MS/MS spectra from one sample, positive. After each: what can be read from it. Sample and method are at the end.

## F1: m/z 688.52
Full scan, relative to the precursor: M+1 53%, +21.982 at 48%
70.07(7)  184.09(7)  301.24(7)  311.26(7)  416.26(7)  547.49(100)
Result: Ion formula probably C38H75NO7P+. A better scan would help confirm this. tR 73 s.

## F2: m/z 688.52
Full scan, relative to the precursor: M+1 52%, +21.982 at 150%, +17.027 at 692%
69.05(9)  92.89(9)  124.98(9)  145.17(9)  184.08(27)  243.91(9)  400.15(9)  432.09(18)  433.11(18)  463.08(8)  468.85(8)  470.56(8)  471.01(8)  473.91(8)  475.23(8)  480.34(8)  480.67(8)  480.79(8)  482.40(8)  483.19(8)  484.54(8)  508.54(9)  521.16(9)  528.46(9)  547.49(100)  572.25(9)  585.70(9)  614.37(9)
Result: Ion formula probably C38H75NO7P+. A better scan would help confirm this. tR 65 s.

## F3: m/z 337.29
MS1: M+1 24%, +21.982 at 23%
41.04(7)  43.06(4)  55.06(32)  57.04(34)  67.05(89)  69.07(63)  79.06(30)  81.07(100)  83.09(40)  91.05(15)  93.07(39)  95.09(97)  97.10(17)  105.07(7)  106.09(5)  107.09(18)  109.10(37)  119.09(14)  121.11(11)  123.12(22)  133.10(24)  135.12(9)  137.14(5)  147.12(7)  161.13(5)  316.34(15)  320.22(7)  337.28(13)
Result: Ion formula probably C20H37N2O2+. tR 38 s.

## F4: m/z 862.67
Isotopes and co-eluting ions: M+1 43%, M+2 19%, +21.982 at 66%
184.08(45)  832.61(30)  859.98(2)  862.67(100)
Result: Ion formula probably C51H93NO7P+. A better scan would help confirm this. tR 52 s.

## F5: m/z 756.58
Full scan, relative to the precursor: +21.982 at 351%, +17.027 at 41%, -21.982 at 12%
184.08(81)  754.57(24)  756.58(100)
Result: Ion formula probably C43H83NO7P+. tR 49 s.

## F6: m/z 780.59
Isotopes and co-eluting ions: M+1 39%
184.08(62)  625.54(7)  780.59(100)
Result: Ion formula probably C43H84NNaO7P+. Another ion of the same compound would help confirm this. tR 48 s.

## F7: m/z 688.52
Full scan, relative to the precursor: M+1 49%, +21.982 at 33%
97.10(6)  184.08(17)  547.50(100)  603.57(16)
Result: Ion formula probably C38H75NO7P+. Class: Glycerophospholipids. tR 74 s.

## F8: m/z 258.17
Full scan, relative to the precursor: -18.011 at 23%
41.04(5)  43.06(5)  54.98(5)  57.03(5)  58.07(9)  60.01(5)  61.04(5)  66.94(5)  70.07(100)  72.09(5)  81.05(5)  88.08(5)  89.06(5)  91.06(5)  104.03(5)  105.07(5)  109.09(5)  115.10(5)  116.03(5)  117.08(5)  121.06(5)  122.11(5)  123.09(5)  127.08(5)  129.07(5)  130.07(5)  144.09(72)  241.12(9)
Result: Ion formula probably C13H24NO4+. The call may need more than this one scan. tR 71 s.

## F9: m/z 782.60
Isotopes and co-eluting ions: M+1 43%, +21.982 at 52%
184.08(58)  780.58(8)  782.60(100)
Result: Ion formula probably C45H85NO7P+. A better scan would help confirm this. tR 48 s.

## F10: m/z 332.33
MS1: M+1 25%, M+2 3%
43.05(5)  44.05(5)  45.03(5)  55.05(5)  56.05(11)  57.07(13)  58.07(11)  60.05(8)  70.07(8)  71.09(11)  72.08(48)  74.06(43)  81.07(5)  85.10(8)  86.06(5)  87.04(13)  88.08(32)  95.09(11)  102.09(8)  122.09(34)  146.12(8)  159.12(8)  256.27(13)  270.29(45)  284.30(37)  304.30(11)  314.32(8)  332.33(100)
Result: Ion formula probably C23H42N+. The call may need more than this one scan. tR 47 s.

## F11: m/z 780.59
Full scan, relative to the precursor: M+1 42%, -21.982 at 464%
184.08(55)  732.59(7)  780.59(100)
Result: Ion formula probably C43H84NNaO7P+. Another ion of the same compound would help confirm this. tR 52 s.

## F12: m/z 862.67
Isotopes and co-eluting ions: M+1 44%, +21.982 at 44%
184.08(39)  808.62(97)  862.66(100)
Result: C51H93NO7P+; most likely C51H92NO7P as [M+H]+. No structure assigned. A better scan would help confirm this. tR 49 s.

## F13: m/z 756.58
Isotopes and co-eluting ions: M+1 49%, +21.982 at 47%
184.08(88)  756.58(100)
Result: Ion formula probably C43H83NO7P+. tR 54 s.

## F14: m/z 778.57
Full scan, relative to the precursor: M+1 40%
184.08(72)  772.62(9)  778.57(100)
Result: Composition C43H82NNaO7P+; not identified further. Another ion of the same compound would help confirm this. tR 50 s.

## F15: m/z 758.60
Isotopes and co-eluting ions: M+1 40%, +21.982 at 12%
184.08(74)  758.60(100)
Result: Ion formula probably C43H85NO7P+. A better scan would help confirm this. tR 58 s.

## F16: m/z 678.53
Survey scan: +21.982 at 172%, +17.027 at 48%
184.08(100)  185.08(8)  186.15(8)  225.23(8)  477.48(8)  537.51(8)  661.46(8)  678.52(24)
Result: Composition C37H77NO7P+; not identified further. A better scan would help confirm this. tR 79 s.

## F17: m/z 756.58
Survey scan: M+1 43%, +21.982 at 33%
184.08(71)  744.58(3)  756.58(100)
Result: Composition C43H83NO7P+; not identified further. A better scan would help confirm this. tR 58 s.

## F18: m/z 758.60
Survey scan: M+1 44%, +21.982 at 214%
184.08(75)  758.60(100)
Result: Ion formula probably C43H83NO7P+. What was isolated is the M+2 isotope of that ion. tR 49 s.

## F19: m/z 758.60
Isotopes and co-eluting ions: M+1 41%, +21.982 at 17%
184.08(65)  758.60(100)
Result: Ion formula probably C43H85NO7P+. A better scan would help confirm this. tR 54 s.

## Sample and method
Organism or sample type: Homo sapiens
Instrument: ABI Sciex 6600 TripleTOF
Strain: MCF-7
Genotype: wild type
Material: breast cancer cells
This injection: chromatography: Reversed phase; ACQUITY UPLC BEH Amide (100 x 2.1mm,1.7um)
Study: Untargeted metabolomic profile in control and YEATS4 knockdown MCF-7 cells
